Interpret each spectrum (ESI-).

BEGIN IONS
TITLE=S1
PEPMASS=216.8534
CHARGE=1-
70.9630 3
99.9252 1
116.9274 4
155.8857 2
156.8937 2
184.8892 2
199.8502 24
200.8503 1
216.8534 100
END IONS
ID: Likely inorganic or metal-containing ion. (p = 0.80). Observed at 2.2 min. CE 21.5.

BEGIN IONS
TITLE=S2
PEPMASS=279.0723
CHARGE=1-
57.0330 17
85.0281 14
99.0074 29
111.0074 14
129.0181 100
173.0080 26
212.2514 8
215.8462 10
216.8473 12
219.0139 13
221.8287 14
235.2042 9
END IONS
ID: Composition C10H15O9-; not identified further. Observed at 2.2 min. CE 21.5.

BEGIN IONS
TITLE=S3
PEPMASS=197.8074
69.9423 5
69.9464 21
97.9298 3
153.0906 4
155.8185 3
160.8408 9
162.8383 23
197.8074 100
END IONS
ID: Likely inorganic or metal-containing ion. (p = 0.65). Observed at 2.2 min. CE 21.5.

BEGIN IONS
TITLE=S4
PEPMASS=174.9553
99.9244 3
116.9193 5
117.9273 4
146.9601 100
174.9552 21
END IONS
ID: Likely inorganic or metal-containing ion. (p = 0.80). Observed at 2.2 min. CE 21.5.

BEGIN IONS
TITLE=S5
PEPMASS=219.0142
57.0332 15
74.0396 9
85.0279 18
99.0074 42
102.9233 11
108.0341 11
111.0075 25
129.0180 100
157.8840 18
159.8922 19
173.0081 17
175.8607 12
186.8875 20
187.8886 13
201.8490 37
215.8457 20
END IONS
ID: Tentative composition C7H7O8-. Observed at 2.2 min. CE 21.5.

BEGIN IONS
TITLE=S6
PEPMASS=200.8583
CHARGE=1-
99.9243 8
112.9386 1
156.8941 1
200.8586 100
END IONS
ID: Likely inorganic or metal-containing ion. (p = 0.80). Observed at 2.2 min. CE 21.5.

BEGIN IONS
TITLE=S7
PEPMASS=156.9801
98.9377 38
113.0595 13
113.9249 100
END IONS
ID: Likely inorganic or metal-containing ion. (p = 0.80). Observed at 2.2 min. CE 21.5.

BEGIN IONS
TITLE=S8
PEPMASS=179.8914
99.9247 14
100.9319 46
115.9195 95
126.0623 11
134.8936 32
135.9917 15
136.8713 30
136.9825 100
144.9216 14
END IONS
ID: Likely inorganic or metal-containing ion. (p = 0.80). Observed at 2.2 min. CE 21.5.

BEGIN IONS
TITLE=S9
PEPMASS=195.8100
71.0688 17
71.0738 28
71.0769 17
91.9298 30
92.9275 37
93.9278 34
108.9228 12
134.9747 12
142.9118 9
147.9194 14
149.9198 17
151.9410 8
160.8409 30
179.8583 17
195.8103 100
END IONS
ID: Likely inorganic or metal-containing ion. A better scan would help confirm this. (p = 0.78) The spectrum may be mixed. Observed at 2.2 min. CE 21.5.

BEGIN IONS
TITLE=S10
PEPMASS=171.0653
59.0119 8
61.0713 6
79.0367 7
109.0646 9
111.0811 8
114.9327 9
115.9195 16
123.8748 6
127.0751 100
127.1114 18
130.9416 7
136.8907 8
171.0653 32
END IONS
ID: Precursor loses CO2 to 127.0751. The spectrum may be mixed. Observed at 2.2 min. CE 21.5.

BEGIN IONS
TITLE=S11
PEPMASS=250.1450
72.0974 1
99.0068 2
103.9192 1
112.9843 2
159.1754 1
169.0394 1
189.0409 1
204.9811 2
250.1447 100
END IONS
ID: Likely inorganic or metal-containing ion. A better scan would help confirm this. (p = 0.78). Observed at 2.2 min. CE 21.5.

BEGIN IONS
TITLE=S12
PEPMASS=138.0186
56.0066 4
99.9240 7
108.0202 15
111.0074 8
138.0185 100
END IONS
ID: Likely inorganic or metal-containing ion. A better scan would help confirm this. (p = 0.73). Observed at 2.2 min. CE 21.5.

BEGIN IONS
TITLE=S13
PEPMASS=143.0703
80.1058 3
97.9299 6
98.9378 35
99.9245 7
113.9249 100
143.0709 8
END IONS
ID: Likely inorganic or metal-containing ion. (p = 0.80) The spectrum may be mixed. Observed at 2.2 min. CE 21.5.

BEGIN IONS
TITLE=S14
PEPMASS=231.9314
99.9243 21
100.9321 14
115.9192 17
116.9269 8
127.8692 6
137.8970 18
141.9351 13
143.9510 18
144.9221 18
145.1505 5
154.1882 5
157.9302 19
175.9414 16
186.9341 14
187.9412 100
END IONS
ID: Likely inorganic or metal-containing ion. (p = 0.80). Observed at 2.2 min. CE 21.5.

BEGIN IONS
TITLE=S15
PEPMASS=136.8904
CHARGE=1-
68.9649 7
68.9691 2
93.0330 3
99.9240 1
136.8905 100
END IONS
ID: Likely inorganic or metal-containing ion. A better scan would help confirm this. (p = 0.78). Observed at 2.2 min. CE 21.5.

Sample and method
Organism or sample type: Solanum lycopersicum
MS platform: Thermo Q Exactive Plus Orbitrap
Sample: extract: isopropanol/chloroform/methanol lipid extraction; material: roots; method: C30 reversed phase, negative mode; treatment: control (no waterlogging); strain: Moneymaker; chromatography: Reversed phase; Thermo Accucore C30 (150 x 2.1mm,2.6um)
Study: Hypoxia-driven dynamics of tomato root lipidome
